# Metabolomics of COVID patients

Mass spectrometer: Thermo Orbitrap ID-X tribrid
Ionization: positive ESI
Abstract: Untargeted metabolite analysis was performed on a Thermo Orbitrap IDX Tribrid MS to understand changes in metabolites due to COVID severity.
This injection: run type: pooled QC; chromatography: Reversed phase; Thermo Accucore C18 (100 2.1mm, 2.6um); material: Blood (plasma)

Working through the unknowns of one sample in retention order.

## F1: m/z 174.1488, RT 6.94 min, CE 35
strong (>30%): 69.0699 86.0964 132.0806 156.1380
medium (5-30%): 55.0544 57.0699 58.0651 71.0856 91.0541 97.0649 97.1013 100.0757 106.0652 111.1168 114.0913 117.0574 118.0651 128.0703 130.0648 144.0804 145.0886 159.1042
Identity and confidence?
Ion C9H20NO2+, likely [M+H]+ of C9H19NO2; structure open. Confidence 0.80. The spectrum may be mixed.
Peak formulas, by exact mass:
156.1380 C9H18NO+ (loss of H2O)
114.0913 C6H12NO+ (loss of C3H8O)
111.1168 C8H15+ (loss of CH5NO2)
100.0757 C5H10NO+ (loss of C4H10O)
97.1013 C7H13+ (loss of C2H7NO2)
97.0649 C6H9O+ (loss of C3H11NO)
91.0541 C7H7+ (loss of C2H13NO2)
86.0964 C5H12N+ (loss of C4H8O2)
71.0856 C5H11+
69.0699 C5H9+
58.0651 C3H8N+
57.0699 C4H9+
55.0544 C4H7+

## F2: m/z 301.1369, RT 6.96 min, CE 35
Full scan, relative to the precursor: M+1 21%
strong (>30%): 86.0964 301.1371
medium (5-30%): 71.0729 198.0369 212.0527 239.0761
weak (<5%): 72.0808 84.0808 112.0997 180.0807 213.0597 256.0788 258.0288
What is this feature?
[M+H]+ of C17H20N2OS; best candidate, uncertain: Promethazine sulfoxide, CC(CN1c2ccccc2S(=O)c2ccccc21)N(C)C. Class: Benzothiazines. Confidence 0.69.
Peak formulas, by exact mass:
301.1371 precursor
212.0527 C13H10NS+ (loss of C4H11NO)
198.0369 C12H8NS+
180.0807 C13H10N+
86.0964 C5H12N+
Candidates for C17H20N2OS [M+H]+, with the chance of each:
Promethazine sulfoxide, CC(CN1c2ccccc2S(=O)c2ccccc21)N(C)C, p=0.69
other, p=0.31

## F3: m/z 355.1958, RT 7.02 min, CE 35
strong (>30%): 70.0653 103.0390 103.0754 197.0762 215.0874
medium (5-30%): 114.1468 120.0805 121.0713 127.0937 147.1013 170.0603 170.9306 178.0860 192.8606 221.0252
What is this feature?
Fragments with one fitting formula: 147.1013 C7H15O3+, 120.0805 C8H10N+, 103.0754 C5H11O2+, 103.0390 C4H7O3+, 70.0653 C4H8N+. Possible markers: 120.0805 (phenylalanine immonium), 70.0653 (proline immonium).

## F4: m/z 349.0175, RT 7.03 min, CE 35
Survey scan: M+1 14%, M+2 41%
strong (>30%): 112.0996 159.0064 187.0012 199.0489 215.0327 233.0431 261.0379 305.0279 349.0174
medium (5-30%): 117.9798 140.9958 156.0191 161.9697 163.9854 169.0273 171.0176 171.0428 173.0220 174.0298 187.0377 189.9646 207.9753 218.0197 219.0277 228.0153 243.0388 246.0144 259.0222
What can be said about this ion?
Mass differences fit CO2 to 305.0279.

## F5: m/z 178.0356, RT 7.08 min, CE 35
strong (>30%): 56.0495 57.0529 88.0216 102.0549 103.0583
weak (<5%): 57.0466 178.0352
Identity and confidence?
Fragments with one fitting formula: 102.0549 C4H8NO2+. The spectrum may be mixed.

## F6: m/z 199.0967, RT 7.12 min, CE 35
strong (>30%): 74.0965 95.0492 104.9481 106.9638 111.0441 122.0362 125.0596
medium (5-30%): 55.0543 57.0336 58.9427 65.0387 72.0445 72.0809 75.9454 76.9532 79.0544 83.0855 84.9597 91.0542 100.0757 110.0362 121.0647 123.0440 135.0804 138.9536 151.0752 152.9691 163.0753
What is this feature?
Tentative composition C10H15O4+. Some main peaks are unassigned, so the spectrum may be mixed. The spectrum may be mixed.

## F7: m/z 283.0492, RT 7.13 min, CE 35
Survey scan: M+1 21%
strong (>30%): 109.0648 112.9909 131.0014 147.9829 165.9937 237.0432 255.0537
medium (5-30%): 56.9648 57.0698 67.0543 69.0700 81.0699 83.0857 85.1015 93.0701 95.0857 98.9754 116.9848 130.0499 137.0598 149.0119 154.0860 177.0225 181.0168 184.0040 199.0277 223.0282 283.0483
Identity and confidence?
Mass differences fit CO to 255.0537, CH2O2 to 237.0432, C2H4O2 to 223.0282. Fragments with one fitting formula: 137.0598 C8H9O2+, 130.0499 C5H8NO3+, 109.0648 C7H9O+, 95.0857 C7H11+, 93.0701 C7H9+, 85.1015 C6H13+, 83.0857 C6H11+, 81.0699 C6H9+, 69.0700 C5H9+, 67.0543 C5H7+, 57.0698 C4H9+.

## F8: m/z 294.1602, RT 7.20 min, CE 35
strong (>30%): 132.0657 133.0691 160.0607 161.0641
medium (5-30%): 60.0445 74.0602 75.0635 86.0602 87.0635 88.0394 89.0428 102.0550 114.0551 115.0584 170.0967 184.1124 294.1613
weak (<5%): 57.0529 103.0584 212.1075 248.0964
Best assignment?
Fragments with one fitting formula: 170.0967 C12H12N+, 88.0394 C3H6NO2+, 86.0602 C4H8NO+, 74.0602 C3H8NO+, 60.0445 C2H6NO+. The spectrum may be mixed.

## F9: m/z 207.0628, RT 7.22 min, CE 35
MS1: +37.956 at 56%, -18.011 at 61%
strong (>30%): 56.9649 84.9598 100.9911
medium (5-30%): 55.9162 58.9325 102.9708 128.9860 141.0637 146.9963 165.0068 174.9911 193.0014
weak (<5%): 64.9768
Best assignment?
Tentative composition C9H12NaO4+. The call may need more than this one scan. Some main peaks are unassigned, so the spectrum may be mixed.

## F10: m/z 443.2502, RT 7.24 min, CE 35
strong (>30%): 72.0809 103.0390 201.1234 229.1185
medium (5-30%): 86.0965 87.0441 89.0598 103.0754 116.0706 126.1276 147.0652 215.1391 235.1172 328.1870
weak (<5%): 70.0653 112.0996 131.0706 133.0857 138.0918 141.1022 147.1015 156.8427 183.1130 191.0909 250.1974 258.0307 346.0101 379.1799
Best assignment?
Tentative composition C20H35N4O7+. Confidence 0.80. The spectrum may be mixed.
Peak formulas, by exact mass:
328.1870 C15H26N3O5+
235.1172 C10H19O6+
229.1185 C10H17N2O4+
215.1391 C10H19N2O3+
201.1234 C9H17N2O3+
183.1130 C9H15N2O2+
147.1015 C7H15O3+
147.0652 C6H11O4+
133.0857 C6H13O3+
131.0706 C6H11O3+
126.1276 C8H16N+
116.0706 C5H10NO2+
103.0754 C5H11O2+
103.0390 C4H7O3+
89.0598 C4H9O2+
87.0441 C4H7O2+
86.0965 C5H12N+
72.0809 C4H10N+

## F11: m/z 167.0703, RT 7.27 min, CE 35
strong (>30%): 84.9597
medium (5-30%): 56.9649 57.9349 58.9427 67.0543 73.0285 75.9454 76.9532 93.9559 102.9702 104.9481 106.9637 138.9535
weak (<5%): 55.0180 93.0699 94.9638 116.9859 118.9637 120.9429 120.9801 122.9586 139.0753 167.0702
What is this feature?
Tentative composition C9H11O3+. Some main peaks are unassigned, so the spectrum may be mixed. The spectrum may be mixed.

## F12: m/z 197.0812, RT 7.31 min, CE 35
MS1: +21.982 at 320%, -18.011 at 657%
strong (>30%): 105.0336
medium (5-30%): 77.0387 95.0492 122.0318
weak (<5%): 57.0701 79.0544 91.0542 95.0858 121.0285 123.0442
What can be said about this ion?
[M+H]+ of C10H12O4; best candidate, uncertain: 2,3-dihydroxypropyl benzoate, O=C(OCC(O)CO)c1ccccc1. Class: Benzene and substituted derivatives. Confidence 0.69.
Peak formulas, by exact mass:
105.0336 C7H5O+ (loss of C3H8O3)
95.0492 C6H7O+
79.0544 C6H7+
77.0387 C6H5+
Candidates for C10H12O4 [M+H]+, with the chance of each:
2,3-dihydroxypropyl benzoate, O=C(OCC(O)CO)c1ccccc1, p=0.69
other, p=0.31

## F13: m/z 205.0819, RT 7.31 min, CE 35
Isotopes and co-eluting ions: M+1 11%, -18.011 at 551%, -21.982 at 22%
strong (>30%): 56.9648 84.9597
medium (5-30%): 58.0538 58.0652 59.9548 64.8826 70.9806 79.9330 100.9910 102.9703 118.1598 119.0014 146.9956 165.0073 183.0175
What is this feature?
Ion formula C7H13N2O5+; adduct and structure open. This scan alone may not settle the call. Some main peaks are unassigned, so the spectrum may be mixed.

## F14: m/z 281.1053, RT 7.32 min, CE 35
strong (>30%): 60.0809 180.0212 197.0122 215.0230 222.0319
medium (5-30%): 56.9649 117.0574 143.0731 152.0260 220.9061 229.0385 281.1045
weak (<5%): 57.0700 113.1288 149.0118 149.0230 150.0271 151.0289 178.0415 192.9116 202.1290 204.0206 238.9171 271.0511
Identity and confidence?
Ion C14H18ClN2O2+, likely [M]+ of C14H18ClN2O2; structure open. Confidence 0.79.
Peak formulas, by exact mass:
281.1045 precursor
222.0319 C11H9ClNO2+ (loss of C3H9N)
197.0122 C8H6ClN2O2+ (loss of C6H12)
180.0212 C9H7ClNO+
152.0260 C8H7ClN+
149.0118 C4H6ClN2O2+
60.0809 C3H10N+
57.0700 C4H9+
Candidates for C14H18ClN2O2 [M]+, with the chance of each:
C[N+](C)(C)C(Cc1c[nH]c2ccc(Cl)cc12)C(=O)O (in silico), p=0.07
C[N+](C)(C)C(Cc1c[nH]c2c(Cl)cccc12)C(=O)O (in silico), p=0.05
other, p=0.88

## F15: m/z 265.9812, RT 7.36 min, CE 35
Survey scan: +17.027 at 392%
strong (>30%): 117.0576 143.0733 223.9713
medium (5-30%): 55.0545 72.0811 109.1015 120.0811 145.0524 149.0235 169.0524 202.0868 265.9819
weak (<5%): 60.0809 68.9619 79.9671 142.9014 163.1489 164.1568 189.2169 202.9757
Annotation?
Tentative composition C11H9BrNO2+. Confidence 0.79.
Peak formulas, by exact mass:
265.9819 precursor
223.9713 C9H7BrNO+ (loss of C2H2O)
145.0524 C9H7NO+•
143.0733 C10H9N+•
117.0576 C8H7N+•

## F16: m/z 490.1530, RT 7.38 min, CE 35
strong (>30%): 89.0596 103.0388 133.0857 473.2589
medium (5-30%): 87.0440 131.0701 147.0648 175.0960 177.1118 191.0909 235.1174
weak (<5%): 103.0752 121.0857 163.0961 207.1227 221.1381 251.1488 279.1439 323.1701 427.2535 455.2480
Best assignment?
Ranked ion formulas (unconfirmed): C24H28NO8S+ 0.78. Assuming C24H28NO8S+: fragment formulas: 235.1174 C10H19O6+, 221.1381 C10H21O5+, 207.1227 C9H19O5+, 191.0909 C8H15O5+, 177.1118 C8H17O4+, 175.0960 C8H15O4+, 147.0648 C6H11O4+, 133.0857 C6H13O3+, 131.0701 C6H11O3+, 103.0388 C4H7O3+, 89.0596 C4H9O2+, 87.0440 C4H7O2+. The spectrum may be mixed.

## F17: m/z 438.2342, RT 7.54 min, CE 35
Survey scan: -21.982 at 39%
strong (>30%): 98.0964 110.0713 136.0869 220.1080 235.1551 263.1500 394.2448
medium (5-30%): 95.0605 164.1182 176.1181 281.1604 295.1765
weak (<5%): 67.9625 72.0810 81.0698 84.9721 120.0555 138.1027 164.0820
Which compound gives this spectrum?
Mass differences fit CO2 to 394.2448, C8H13NO5 to 235.1551. Fragments with one fitting formula: 164.1182 C9H14N3+, 136.0869 C7H10N3+, 110.0713 C5H8N3+, 98.0964 C6H12N+, 95.0605 C5H7N2+. Possible markers: 110.0713 (histidine immonium).

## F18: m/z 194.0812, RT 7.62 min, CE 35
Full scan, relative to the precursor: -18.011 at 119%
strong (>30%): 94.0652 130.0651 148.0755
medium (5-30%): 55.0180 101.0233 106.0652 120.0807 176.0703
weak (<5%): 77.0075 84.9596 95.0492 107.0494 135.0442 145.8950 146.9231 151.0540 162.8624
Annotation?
[M+H]+ of C10H11NO3; best candidate, uncertain: 4-(2-aminophenyl)-4-oxobutanoic acid, Nc1ccccc1C(=O)CCC(=O)O. Confidence 0.52.
Peak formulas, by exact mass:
176.0703 C10H10NO2+ (loss of H2O)
148.0755 C9H10NO+ (loss of CH2O2)
135.0442 C8H7O2+ (loss of C2H5NO)
130.0651 C9H8N+ (loss of CH2O2 + H2O)
120.0807 C8H10N+ (loss of C2H2O3)
106.0652 C7H8N+ (loss of C3H4O3)
101.0233 C4H5O3+ (loss of C6H7N)
95.0492 C6H7O+ (loss of C4H5NO2)
94.0652 C6H8N+
55.0180 C3H3O+
Candidates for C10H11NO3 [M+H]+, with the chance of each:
4-(2-aminophenyl)-4-oxobutanoic acid, Nc1ccccc1C(=O)CCC(=O)O, p=0.52
other, p=0.48

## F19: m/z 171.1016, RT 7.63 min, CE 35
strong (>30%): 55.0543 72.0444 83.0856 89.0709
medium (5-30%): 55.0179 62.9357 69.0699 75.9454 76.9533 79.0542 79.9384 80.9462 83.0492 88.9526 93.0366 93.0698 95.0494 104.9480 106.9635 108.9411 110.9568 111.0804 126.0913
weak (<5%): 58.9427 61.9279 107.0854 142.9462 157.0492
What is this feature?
Ion C9H15O3+, likely [M+H]+ of C9H14O3; structure open. Some main peaks are unassigned, so the spectrum may be mixed. The spectrum may be mixed.
